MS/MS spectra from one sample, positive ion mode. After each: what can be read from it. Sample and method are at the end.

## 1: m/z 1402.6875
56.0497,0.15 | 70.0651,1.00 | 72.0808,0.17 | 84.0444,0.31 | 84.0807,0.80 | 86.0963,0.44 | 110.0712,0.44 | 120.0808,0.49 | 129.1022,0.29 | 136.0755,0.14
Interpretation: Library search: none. No confident formula. By mass alone: 136.0755 C8H10NO+, 129.1022 C6H13N2O+, 120.0808 C8H10N+, 110.0712 C5H8N3+, 86.0963 C5H12N+, 84.0807 C5H10N+, 84.0444 C4H6NO+, 72.0808 C4H10N+, 70.0651 C4H8N+, 56.0497 C3H6N+. Commonly read as 120.0808 (phenylalanine immonium), 110.0712 (histidine immonium), 86.0963 (leucine or isoleucine immonium), though other structures fit. Retention 6.2 min.

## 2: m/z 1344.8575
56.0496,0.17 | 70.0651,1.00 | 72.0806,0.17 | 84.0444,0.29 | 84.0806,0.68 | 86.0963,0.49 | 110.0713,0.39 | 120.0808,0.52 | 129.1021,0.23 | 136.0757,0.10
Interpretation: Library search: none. No confident formula. By mass alone: 136.0757 C8H10NO+, 129.1021 C6H13N2O+, 120.0808 C8H10N+, 110.0713 C5H8N3+, 86.0963 C5H12N+, 84.0806 C5H10N+, 84.0444 C4H6NO+, 72.0806 C4H10N+, 70.0651 C4H8N+, 56.0496 C3H6N+. Commonly read as 120.0808 (phenylalanine immonium), 110.0713 (histidine immonium), 86.0963 (leucine or isoleucine immonium), though other structures fit. Retention 6.3 min.

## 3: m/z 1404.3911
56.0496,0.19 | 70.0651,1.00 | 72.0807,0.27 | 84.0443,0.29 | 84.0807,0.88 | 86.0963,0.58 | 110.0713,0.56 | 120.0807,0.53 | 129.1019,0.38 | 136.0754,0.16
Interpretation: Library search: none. No confident formula. By mass alone: 136.0754 C8H10NO+, 129.1019 C6H13N2O+, 120.0807 C8H10N+, 110.0713 C5H8N3+, 86.0963 C5H12N+, 84.0807 C5H10N+, 84.0443 C4H6NO+, 72.0807 C4H10N+, 70.0651 C4H8N+, 56.0496 C3H6N+. Commonly read as 136.0754 (tyrosine immonium), 120.0807 (phenylalanine immonium), 110.0713 (histidine immonium), though other structures fit. Retention 6.3 min.

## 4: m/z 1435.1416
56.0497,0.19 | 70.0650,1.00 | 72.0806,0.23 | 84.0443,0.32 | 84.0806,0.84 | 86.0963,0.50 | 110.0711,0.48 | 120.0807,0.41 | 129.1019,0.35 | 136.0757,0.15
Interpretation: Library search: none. No confident formula. By mass alone: 136.0757 C8H10NO+, 129.1019 C6H13N2O+, 120.0807 C8H10N+, 110.0711 C5H8N3+, 86.0963 C5H12N+, 84.0806 C5H10N+, 84.0443 C4H6NO+, 72.0806 C4H10N+, 70.0650 C4H8N+, 56.0497 C3H6N+. Commonly read as 120.0807 (phenylalanine immonium), 110.0711 (histidine immonium), 86.0963 (leucine or isoleucine immonium), though other structures fit. Retention 6.5 min.

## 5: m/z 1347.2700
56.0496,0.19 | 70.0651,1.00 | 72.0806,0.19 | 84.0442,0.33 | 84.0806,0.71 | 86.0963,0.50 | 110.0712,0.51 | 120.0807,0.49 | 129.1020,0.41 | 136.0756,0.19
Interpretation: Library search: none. No confident formula. By mass alone: 136.0756 C8H10NO+, 129.1020 C6H13N2O+, 120.0807 C8H10N+, 110.0712 C5H8N3+, 86.0963 C5H12N+, 84.0806 C5H10N+, 84.0442 C4H6NO+, 72.0806 C4H10N+, 70.0651 C4H8N+, 56.0496 C3H6N+. Commonly read as 136.0756 (tyrosine immonium), 120.0807 (phenylalanine immonium), 110.0712 (histidine immonium), though other structures fit. Retention 6.5 min.

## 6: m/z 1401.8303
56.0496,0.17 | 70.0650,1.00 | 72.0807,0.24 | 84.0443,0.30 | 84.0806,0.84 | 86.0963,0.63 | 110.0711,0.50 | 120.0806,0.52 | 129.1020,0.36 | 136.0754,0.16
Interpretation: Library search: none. No confident formula. By mass alone: 136.0754 C8H10NO+, 129.1020 C6H13N2O+, 120.0806 C8H10N+, 110.0711 C5H8N3+, 86.0963 C5H12N+, 84.0806 C5H10N+, 84.0443 C4H6NO+, 72.0807 C4H10N+, 70.0650 C4H8N+, 56.0496 C3H6N+. Commonly read as 136.0754 (tyrosine immonium), 120.0806 (phenylalanine immonium), 110.0711 (histidine immonium), though other structures fit. Retention 6.5 min.

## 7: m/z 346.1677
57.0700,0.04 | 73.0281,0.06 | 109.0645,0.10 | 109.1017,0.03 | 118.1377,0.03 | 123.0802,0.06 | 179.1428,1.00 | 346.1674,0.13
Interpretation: Best ion formula, uncertain: C16H28NO5S+. Estimated probability 0.54. Retention 6.6 min.
Fragment ions: 346.1674: precursor; 179.1428: C12H19O+; 123.0802: C8H11O+; 109.0645: C7H9O+; 73.0281: C3H5O2+; 57.0700: C4H9+

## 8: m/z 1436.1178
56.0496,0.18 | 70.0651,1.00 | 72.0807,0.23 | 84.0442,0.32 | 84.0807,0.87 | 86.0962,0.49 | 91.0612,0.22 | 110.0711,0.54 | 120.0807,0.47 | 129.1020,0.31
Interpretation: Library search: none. No confident formula. By mass alone: 129.1020 C6H13N2O+, 120.0807 C8H10N+, 110.0711 C5H8N3+, 86.0962 C5H12N+, 84.0807 C5H10N+, 84.0442 C4H6NO+, 72.0807 C4H10N+, 70.0651 C4H8N+, 56.0496 C3H6N+. Commonly read as 120.0807 (phenylalanine immonium), 110.0711 (histidine immonium), 86.0962 (leucine or isoleucine immonium), though other structures fit. Retention 6.7 min.

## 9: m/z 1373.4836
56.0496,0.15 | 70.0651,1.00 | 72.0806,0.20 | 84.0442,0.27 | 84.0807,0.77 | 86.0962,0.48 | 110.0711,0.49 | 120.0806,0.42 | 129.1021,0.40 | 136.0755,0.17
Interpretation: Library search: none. No confident formula. By mass alone: 136.0755 C8H10NO+, 129.1021 C6H13N2O+, 120.0806 C8H10N+, 110.0711 C5H8N3+, 86.0962 C5H12N+, 84.0807 C5H10N+, 84.0442 C4H6NO+, 72.0806 C4H10N+, 70.0651 C4H8N+, 56.0496 C3H6N+. Commonly read as 136.0755 (tyrosine immonium), 120.0806 (phenylalanine immonium), 110.0711 (histidine immonium), though other structures fit. Retention 6.7 min.

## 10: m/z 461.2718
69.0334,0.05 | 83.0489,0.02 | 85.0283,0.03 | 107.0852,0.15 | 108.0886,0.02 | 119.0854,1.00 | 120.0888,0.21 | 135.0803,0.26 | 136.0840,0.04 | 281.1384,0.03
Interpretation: Best ion formula, uncertain: C26H38NO6+. The selected precursor is its M+1 isotope peak. Estimated probability 0.68. Retention 6.8 min.

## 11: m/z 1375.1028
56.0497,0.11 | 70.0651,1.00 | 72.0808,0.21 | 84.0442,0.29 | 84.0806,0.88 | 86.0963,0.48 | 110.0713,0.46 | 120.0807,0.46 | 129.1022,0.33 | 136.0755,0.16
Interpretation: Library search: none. No confident formula. By mass alone: 136.0755 C8H10NO+, 129.1022 C6H13N2O+, 120.0807 C8H10N+, 110.0713 C5H8N3+, 86.0963 C5H12N+, 84.0806 C5H10N+, 84.0442 C4H6NO+, 72.0808 C4H10N+, 70.0651 C4H8N+, 56.0497 C3H6N+. Commonly read as 136.0755 (tyrosine immonium), 120.0807 (phenylalanine immonium), 110.0713 (histidine immonium), though other structures fit. Retention 6.8 min.

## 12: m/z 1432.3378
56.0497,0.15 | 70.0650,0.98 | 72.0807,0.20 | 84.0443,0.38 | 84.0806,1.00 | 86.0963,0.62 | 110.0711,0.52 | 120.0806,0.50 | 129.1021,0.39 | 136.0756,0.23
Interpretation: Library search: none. No confident formula. By mass alone: 136.0756 C8H10NO+, 129.1021 C6H13N2O+, 120.0806 C8H10N+, 110.0711 C5H8N3+, 86.0963 C5H12N+, 84.0806 C5H10N+, 84.0443 C4H6NO+, 72.0807 C4H10N+, 70.0650 C4H8N+, 56.0497 C3H6N+. Commonly read as 136.0756 (tyrosine immonium), 120.0806 (phenylalanine immonium), 110.0711 (histidine immonium), though other structures fit. Retention 6.9 min.

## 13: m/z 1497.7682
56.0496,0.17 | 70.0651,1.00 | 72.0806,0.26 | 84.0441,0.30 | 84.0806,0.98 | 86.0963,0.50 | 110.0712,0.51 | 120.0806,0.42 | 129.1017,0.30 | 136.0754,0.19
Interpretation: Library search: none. No confident formula. By mass alone: 136.0754 C8H10NO+, 129.1017 C6H13N2O+, 120.0806 C8H10N+, 110.0712 C5H8N3+, 86.0963 C5H12N+, 84.0806 C5H10N+, 84.0441 C4H6NO+, 72.0806 C4H10N+, 70.0651 C4H8N+, 56.0496 C3H6N+. Commonly read as 136.0754 (tyrosine immonium), 120.0806 (phenylalanine immonium), 110.0712 (histidine immonium), though other structures fit. Retention 6.9 min.

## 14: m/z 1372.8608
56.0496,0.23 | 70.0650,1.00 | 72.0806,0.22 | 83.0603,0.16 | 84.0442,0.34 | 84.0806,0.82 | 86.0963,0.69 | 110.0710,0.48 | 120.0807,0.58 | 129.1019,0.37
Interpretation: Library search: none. No confident formula. By mass alone: 129.1019 C6H13N2O+, 120.0807 C8H10N+, 110.0710 C5H8N3+, 86.0963 C5H12N+, 84.0806 C5H10N+, 84.0442 C4H6NO+, 83.0603 C4H7N2+, 72.0806 C4H10N+, 70.0650 C4H8N+, 56.0496 C3H6N+. Commonly read as 120.0807 (phenylalanine immonium), 110.0710 (histidine immonium), 86.0963 (leucine or isoleucine immonium), though other structures fit. Retention 7.0 min.

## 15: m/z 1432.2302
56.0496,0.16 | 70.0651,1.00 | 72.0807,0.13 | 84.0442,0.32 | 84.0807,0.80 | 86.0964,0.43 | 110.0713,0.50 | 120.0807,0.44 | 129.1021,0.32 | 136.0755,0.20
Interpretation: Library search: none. No confident formula. By mass alone: 136.0755 C8H10NO+, 129.1021 C6H13N2O+, 120.0807 C8H10N+, 110.0713 C5H8N3+, 86.0964 C5H12N+, 84.0807 C5H10N+, 84.0442 C4H6NO+, 72.0807 C4H10N+, 70.0651 C4H8N+, 56.0496 C3H6N+. Commonly read as 136.0755 (tyrosine immonium), 120.0807 (phenylalanine immonium), 110.0713 (histidine immonium), though other structures fit. Retention 7.0 min.

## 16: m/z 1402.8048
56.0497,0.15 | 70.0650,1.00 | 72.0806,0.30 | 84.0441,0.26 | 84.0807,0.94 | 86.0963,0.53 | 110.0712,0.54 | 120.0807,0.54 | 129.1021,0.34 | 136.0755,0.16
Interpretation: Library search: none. No confident formula. By mass alone: 136.0755 C8H10NO+, 129.1021 C6H13N2O+, 120.0807 C8H10N+, 110.0712 C5H8N3+, 86.0963 C5H12N+, 84.0807 C5H10N+, 84.0441 C4H6NO+, 72.0806 C4H10N+, 70.0650 C4H8N+, 56.0497 C3H6N+. Commonly read as 136.0755 (tyrosine immonium), 120.0807 (phenylalanine immonium), 110.0712 (histidine immonium), though other structures fit. Retention 7.0 min.

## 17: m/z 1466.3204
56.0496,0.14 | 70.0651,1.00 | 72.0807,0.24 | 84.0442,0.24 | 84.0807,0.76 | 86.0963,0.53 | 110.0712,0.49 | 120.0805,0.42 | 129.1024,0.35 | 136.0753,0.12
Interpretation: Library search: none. No confident formula. By mass alone: 136.0753 C8H10NO+, 129.1024 C6H13N2O+, 120.0805 C8H10N+, 110.0712 C5H8N3+, 86.0963 C5H12N+, 84.0807 C5H10N+, 84.0442 C4H6NO+, 72.0807 C4H10N+, 70.0651 C4H8N+, 56.0496 C3H6N+. Commonly read as 120.0805 (phenylalanine immonium), 110.0712 (histidine immonium), 86.0963 (leucine or isoleucine immonium), though other structures fit. Retention 7.1 min.

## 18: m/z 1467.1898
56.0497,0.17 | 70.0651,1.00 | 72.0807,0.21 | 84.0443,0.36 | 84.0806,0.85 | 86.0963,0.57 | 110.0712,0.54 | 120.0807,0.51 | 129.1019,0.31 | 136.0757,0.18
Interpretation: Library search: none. No confident formula. By mass alone: 136.0757 C8H10NO+, 129.1019 C6H13N2O+, 120.0807 C8H10N+, 110.0712 C5H8N3+, 86.0963 C5H12N+, 84.0806 C5H10N+, 84.0443 C4H6NO+, 72.0807 C4H10N+, 70.0651 C4H8N+, 56.0497 C3H6N+. Commonly read as 136.0757 (tyrosine immonium), 120.0807 (phenylalanine immonium), 110.0712 (histidine immonium), though other structures fit. Retention 7.1 min.

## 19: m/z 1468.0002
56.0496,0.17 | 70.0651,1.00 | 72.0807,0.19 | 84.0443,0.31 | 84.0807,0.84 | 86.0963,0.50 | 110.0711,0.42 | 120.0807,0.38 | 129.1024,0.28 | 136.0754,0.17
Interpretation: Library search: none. No confident formula. By mass alone: 136.0754 C8H10NO+, 129.1024 C6H13N2O+, 120.0807 C8H10N+, 110.0711 C5H8N3+, 86.0963 C5H12N+, 84.0807 C5H10N+, 84.0443 C4H6NO+, 72.0807 C4H10N+, 70.0651 C4H8N+, 56.0496 C3H6N+. Commonly read as 136.0754 (tyrosine immonium), 120.0807 (phenylalanine immonium), 110.0711 (histidine immonium), though other structures fit. Retention 7.1 min.

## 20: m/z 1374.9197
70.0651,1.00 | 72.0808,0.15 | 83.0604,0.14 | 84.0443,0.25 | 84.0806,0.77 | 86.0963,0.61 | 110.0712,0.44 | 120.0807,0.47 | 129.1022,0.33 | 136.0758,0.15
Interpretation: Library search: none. No confident formula. By mass alone: 136.0758 C8H10NO+, 129.1022 C6H13N2O+, 120.0807 C8H10N+, 110.0712 C5H8N3+, 86.0963 C5H12N+, 84.0806 C5H10N+, 84.0443 C4H6NO+, 83.0604 C4H7N2+, 72.0808 C4H10N+, 70.0651 C4H8N+. Commonly read as 136.0758 (tyrosine immonium), 120.0807 (phenylalanine immonium), 110.0712 (histidine immonium), though other structures fit. Retention 7.1 min.

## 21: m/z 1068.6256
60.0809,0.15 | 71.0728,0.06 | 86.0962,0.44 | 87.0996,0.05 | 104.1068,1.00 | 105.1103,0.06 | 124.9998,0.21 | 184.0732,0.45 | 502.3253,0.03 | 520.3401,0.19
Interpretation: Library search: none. No confident formula. By mass alone: 104.1068 C5H14NO+, 86.0962 C5H12N+, 60.0809 C3H10N+. Commonly read as 104.1068 (choline), though other structures fit. Retention 7.4 min.

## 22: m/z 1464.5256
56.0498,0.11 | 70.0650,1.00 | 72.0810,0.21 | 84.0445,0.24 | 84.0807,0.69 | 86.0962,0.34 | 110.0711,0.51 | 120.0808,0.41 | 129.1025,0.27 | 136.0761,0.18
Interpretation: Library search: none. No confident formula. By mass alone: 136.0761 C8H10NO+, 129.1025 C6H13N2O+, 120.0808 C8H10N+, 110.0711 C5H8N3+, 86.0962 C5H12N+, 84.0807 C5H10N+, 84.0445 C4H6NO+, 72.0810 C4H10N+, 70.0650 C4H8N+, 56.0498 C3H6N+. Commonly read as 136.0761 (tyrosine immonium), 120.0808 (phenylalanine immonium), 110.0711 (histidine immonium), though other structures fit. Retention 7.7 min.

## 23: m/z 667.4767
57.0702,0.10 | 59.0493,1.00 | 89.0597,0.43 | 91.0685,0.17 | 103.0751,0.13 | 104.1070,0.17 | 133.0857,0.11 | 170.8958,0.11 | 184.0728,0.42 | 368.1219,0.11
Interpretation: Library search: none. No confident formula. By mass alone: 133.0857 C6H13O3+, 104.1070 C5H14NO+, 103.0751 C5H11O2+, 89.0597 C4H9O2+, 59.0493 C3H7O+, 57.0702 C4H9+. Commonly read as 104.1070 (choline), 89.0597 (polyethylene glycol unit), though other structures fit. Retention 8.1 min.

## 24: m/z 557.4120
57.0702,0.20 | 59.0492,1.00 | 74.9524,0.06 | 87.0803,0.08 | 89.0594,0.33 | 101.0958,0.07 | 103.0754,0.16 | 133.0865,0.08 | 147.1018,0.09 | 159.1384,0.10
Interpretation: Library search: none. No confident formula. By mass alone: 147.1018 C7H15O3+, 103.0754 C5H11O2+, 101.0958 C6H13O+, 89.0594 C4H9O2+, 87.0803 C5H11O+, 59.0492 C3H7O+, 57.0702 C4H9+. Commonly read as 89.0594 (polyethylene glycol unit), though other structures fit. Retention 8.3 min.

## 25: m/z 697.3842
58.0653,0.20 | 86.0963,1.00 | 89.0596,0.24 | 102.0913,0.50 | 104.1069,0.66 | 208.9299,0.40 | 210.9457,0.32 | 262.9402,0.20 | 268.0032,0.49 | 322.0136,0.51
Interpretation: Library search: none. No confident formula. By mass alone: 104.1069 C5H14NO+, 102.0913 C5H12NO+, 89.0596 C4H9O2+, 86.0963 C5H12N+, 58.0653 C3H8N+. Commonly read as 104.1069 (choline), 89.0596 (polyethylene glycol unit), though other structures fit. Retention 8.8 min.

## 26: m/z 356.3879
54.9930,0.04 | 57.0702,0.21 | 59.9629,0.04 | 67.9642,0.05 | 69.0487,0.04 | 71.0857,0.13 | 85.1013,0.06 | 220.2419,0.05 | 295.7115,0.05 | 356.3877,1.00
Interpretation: Best ion formula, uncertain: C23H50NO+. Estimated probability 0.71. Retention 8.8 min.
Fragment ions: 356.3877: precursor; 85.1013: C6H13+; 71.0857: C5H11+; 57.0702: C4H9+

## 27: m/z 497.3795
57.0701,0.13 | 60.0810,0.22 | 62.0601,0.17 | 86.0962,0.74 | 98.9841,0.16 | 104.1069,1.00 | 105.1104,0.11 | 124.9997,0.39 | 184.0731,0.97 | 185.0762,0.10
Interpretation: A weak lead: LPE O-20:0, C25H54NO6P, [M+H]+. The selected precursor is its M+1 isotope peak. Estimated probability 0.88. Retention 9.0 min.

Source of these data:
Sample origin: Mus musculus
Mass spectrometer: Q Exactive
This injection: extract: 70% methanol; material: blood serum; genotype: wild type
Project: BAAT knockout mouse metabolome
